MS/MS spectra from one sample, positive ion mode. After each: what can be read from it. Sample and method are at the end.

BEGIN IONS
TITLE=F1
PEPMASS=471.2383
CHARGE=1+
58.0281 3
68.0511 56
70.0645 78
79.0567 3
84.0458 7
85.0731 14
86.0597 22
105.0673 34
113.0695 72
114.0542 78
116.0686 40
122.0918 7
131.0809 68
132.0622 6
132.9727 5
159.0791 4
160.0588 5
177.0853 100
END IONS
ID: Fragments with one fitting formula: 116.0686 C5H10NO2+, 86.0597 C4H8NO+, 70.0645 C4H8N+. It comes off at 21.7 min.

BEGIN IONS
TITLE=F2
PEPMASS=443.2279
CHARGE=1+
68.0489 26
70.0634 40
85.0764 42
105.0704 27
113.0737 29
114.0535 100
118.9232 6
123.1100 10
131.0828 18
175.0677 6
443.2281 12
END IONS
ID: Fragments with one fitting formula: 85.0764 C4H9N2+, 70.0634 C4H8N+. It comes off at 21.7 min.

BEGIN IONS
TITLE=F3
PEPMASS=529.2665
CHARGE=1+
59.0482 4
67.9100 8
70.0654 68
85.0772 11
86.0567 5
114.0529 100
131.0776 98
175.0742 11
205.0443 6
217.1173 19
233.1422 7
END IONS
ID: Fragments with one fitting formula: 85.0772 C4H9N2+, 70.0654 C4H8N+. It comes off at 21.8 min.

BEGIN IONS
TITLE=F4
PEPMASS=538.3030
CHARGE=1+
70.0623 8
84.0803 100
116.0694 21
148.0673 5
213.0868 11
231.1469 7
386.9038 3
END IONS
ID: Fragments with one fitting formula: 116.0694 C5H10NO2+, 84.0803 C5H10N+. It comes off at 21.8 min.

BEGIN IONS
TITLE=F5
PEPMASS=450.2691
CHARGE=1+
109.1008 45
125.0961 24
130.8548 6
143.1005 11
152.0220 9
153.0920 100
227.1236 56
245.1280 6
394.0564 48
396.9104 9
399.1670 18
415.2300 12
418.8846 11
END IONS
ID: Tentative composition C21H40NO9+. A better scan would help confirm this. It comes off at 22.0 min.

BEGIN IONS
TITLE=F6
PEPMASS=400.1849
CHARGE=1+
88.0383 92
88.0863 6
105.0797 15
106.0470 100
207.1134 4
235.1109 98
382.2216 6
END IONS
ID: Fragments with one fitting formula: 88.0863 C3H10N3+, 88.0383 C3H6NO2+. It comes off at 22.1 min.

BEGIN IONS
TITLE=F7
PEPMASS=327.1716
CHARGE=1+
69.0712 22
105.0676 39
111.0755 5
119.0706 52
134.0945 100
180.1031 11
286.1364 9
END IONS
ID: Tentative composition C19H23N2O3+. Estimated probability 0.59. It comes off at 22.2 min.

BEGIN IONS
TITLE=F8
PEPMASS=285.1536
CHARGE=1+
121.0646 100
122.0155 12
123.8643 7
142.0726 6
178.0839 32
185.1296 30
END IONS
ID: Formula candidates: C11H25O8+, score 0.10. It comes off at 22.5 min.

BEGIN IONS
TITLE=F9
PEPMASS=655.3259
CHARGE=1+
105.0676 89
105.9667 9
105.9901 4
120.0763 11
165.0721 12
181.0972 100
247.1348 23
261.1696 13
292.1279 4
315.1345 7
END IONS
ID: Unknown. It comes off at 22.6 min.

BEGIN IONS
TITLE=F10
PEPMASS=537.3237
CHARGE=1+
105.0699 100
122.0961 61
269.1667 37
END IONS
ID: Tentative composition C34H41N4O2+. This ion alone may not settle the call. Estimated probability 0.73. It comes off at 22.6 min.

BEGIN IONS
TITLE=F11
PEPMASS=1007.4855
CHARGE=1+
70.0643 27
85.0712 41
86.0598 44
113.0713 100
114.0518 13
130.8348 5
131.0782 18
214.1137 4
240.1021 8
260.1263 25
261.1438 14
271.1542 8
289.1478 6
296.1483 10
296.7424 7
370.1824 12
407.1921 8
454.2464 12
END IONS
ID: Fragments with one fitting formula: 113.0713 C5H9N2O+, 86.0598 C4H8NO+, 70.0643 C4H8N+. It comes off at 22.9 min.

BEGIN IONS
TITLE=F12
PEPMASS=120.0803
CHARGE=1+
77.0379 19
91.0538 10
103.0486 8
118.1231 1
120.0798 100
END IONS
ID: Ion formula C8H10N+; adduct and structure open. A better scan would help confirm this. Estimated probability 0.95. It comes off at 23.0 min.

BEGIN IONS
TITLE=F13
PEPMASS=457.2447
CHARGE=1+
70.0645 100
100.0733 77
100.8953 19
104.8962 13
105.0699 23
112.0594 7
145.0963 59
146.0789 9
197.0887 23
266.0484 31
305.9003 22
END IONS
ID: Fragments with one fitting formula: 146.0789 C6H12NO3+, 70.0645 C4H8N+. It comes off at 23.3 min.

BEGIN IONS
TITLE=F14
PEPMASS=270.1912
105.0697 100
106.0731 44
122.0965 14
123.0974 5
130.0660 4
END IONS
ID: Fragments with one fitting formula: 122.0965 C8H12N+. It comes off at 23.4 min.

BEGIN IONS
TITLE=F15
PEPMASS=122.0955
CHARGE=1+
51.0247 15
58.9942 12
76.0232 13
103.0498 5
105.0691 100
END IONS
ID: Tentative composition C8H12N+. Estimated probability 0.88. It comes off at 23.4 min.

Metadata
Species: Streptomyces sp.
Mass spectrometer: 6530A Q-TOF LC/MS
Strain: KL118A
Latitude and longitude as deposited: 18.06 N, 89.48 W
Title: Mexican Actinobacterial Isolates
MassIVE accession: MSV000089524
